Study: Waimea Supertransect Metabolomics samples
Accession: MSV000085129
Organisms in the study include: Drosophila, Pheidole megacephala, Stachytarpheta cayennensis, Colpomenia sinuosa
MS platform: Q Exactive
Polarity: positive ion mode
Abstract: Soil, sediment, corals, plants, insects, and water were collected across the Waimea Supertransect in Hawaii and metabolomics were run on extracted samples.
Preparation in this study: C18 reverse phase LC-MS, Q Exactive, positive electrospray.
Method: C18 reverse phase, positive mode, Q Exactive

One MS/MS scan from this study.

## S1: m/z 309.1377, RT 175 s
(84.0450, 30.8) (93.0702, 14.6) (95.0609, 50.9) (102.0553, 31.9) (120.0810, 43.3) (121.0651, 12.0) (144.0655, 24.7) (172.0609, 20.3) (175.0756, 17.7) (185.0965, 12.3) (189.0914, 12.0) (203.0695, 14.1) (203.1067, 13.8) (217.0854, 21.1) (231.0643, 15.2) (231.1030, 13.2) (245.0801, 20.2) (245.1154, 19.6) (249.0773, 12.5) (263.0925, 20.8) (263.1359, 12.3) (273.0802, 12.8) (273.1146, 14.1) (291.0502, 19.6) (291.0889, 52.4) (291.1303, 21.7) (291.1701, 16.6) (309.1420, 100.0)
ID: Small ions: 120.0810 C8H10N+, 102.0553 C4H8NO2+, 95.0609 C5H7N2+, 93.0702 C7H9+, 84.0450 C4H6NO+.
